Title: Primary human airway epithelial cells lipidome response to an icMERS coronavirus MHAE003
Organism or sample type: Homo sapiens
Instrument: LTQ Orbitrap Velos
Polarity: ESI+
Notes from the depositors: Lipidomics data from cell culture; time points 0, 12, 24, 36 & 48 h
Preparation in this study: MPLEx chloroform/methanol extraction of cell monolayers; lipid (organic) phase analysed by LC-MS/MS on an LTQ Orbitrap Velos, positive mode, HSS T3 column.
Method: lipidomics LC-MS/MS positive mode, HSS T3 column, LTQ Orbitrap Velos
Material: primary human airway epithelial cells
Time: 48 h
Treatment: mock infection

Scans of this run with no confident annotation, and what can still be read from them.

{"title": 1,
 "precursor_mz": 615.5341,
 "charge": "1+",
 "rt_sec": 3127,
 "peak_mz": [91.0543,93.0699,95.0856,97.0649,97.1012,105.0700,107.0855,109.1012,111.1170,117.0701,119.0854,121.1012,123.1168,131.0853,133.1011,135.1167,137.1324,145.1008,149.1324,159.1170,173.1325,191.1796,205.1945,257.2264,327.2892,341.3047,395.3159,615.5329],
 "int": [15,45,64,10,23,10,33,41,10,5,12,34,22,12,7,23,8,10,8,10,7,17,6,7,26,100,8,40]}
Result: Ion formula probably C40H71O4+. Likely class: Glycerolipids. Confidence 0.87.
Fragment ions: 91.0543 C7H7+; 93.0699 C7H9+; 95.0856 C7H11+; 97.0649 C6H9O+; 97.1012 C7H13+; 105.0700 C8H9+; 107.0855 C8H11+; 109.1012 C8H13+; 111.1170 C8H15+; 117.0701 C9H9+; 119.0854 C9H11+; 121.1012 C9H13+; 123.1168 C9H15+; 131.0853 C10H11+; 133.1011 C10H13+; 135.1167 C10H15+; 137.1324 C10H17+; 145.1008 C11H13+; 149.1324 C11H17+; 159.1170 C12H15+; 173.1325 C13H17+; 191.1796 C14H23+; 205.1945 C15H25+; 257.2264 C19H29+; 327.2892 C20H39O3+; 341.3047 C21H41O3+; 395.3159 C24H43O4+; 615.5329 C40H71O4+ precursor

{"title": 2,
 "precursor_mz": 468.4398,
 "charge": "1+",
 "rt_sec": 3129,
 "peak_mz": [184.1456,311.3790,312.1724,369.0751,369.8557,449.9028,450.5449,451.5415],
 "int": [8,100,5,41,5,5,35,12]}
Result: The ion is C29H58NO3+. A better scan would help confirm this. Much of the strong signal is not assigned to this ion.

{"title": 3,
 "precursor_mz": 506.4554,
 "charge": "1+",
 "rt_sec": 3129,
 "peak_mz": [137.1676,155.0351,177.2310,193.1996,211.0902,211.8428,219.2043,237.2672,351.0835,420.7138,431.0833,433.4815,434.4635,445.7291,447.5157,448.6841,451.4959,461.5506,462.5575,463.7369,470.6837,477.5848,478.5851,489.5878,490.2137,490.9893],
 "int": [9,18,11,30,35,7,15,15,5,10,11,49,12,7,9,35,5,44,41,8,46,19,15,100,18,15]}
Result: The ion is C32H60NO3+. A better scan would help confirm this.

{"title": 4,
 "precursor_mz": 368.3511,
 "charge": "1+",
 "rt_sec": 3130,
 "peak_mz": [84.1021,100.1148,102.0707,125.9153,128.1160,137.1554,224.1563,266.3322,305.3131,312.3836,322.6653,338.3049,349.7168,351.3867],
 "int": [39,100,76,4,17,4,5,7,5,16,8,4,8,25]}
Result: Ion formula probably C23H46NO2+. Much of the strong signal is not assigned to this ion.

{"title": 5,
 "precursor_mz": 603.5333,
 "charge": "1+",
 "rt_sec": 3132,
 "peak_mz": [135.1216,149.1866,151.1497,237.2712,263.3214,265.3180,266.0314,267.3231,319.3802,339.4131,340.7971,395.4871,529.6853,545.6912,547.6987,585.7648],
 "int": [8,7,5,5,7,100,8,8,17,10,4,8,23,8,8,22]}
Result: Ion formula probably C39H71O4+. Much of the strong signal is not assigned to this ion.

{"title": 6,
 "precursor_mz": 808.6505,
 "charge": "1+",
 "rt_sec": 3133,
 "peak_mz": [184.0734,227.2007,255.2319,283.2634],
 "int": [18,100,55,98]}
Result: Likely CCCCCCCCCCCCCCCC(=O)OCCOCCOCCOCCOCCOCCOCCOCCOC(=O)CCCCCCCCCCC or a close isomer (C44H86O11, [M+NH4]+). Likely class: Glycerolipids. Confidence 0.79.
Possible structures for C44H86O11 [M+NH4]+ (probability): CCCCCCCCCCCCCCCC(=O)OCCOCCOCCOCCOCCOCCOCCOCCOC(=O)CCCCCCCCCCC: 0.79; none of these: 0.21
Fragment ions: 184.0734 C9H12O4+•; 227.2007 C14H27O2+; 255.2319 C16H31O2+; 283.2634 C18H35O2+

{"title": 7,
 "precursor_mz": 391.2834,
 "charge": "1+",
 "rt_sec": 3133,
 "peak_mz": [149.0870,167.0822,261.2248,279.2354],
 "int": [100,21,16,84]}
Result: Ion formula probably C24H39O4+. A better scan would help confirm this. Much of the strong signal is not assigned to this ion.

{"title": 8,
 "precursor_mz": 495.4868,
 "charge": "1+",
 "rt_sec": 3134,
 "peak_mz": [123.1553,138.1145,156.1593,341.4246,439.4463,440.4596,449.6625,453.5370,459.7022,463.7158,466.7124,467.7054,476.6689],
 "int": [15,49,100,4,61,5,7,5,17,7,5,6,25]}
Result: The ion is C31H63N2O2+. A better scan would help confirm this. Much of the strong signal is not assigned to this ion.

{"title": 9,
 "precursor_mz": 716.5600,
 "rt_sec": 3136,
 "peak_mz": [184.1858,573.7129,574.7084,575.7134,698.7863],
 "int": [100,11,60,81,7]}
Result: Ion formula probably C40H79NO7P+. A better scan would help confirm this. Much of the strong signal is not assigned to this ion.

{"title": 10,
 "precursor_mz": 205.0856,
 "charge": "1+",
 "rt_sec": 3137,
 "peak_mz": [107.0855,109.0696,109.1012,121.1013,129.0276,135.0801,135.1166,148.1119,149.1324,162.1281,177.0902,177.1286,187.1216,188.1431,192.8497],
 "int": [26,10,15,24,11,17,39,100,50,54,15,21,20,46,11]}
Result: Ion formula probably C12H13O3+. The call may need more than this one scan.

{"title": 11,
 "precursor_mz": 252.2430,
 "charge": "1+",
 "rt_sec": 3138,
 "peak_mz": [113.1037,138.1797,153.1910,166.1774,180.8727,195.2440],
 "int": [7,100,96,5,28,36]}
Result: The ion is C15H30N3+. A better scan would help confirm this. Much of the strong signal is not assigned to this ion.

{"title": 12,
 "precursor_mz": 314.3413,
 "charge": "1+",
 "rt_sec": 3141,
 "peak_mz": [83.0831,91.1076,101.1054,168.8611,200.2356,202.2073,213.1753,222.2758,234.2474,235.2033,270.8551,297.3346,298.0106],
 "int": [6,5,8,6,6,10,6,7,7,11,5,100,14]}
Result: Ion formula probably C20H44NO+. Much of the strong signal is not assigned to this ion.

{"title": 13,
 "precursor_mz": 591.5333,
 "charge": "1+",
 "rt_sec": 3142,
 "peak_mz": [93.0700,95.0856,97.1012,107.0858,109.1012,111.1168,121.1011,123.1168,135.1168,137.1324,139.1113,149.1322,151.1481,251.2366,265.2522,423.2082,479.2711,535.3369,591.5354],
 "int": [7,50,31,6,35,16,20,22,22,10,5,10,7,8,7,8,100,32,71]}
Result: The ion is C38H71O4+. Likely class: Glycerolipids. Confidence 1.00.
Fragment ions: 93.0700 C7H9+; 95.0856 C7H11+; 97.1012 C7H13+; 107.0858 C8H11+; 109.1012 C8H13+; 111.1168 C8H15+; 121.1011 C9H13+; 123.1168 C9H15+; 135.1168 C10H15+; 137.1324 C10H17+; 139.1113 C9H15O+; 149.1322 C11H17+; 151.1481 C11H19+; 251.2366 C17H31O+; 265.2522 C18H33O+; 591.5354 C38H71O4+ precursor

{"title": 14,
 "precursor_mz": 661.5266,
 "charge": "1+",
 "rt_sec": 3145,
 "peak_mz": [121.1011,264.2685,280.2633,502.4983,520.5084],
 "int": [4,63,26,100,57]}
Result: Likely the lipid PE-Cer 34:1;O2 (C36H73N2O6P, [M+H]+). Confidence 0.83.
Fragment ions: 121.1011 C9H13+; 264.2685 C18H34N+; 280.2633 C18H34NO+; 502.4983 C34H64NO+; 520.5084 C34H66NO2+

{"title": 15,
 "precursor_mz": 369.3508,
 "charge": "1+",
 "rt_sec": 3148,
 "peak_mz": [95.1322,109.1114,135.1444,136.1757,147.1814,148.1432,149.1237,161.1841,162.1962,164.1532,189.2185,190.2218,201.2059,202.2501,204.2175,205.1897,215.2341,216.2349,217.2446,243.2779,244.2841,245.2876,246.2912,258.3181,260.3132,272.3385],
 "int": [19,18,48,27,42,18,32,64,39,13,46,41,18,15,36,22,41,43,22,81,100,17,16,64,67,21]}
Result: The ion is C27H45+. A better scan would help confirm this. Much of the strong signal is not assigned to this ion.
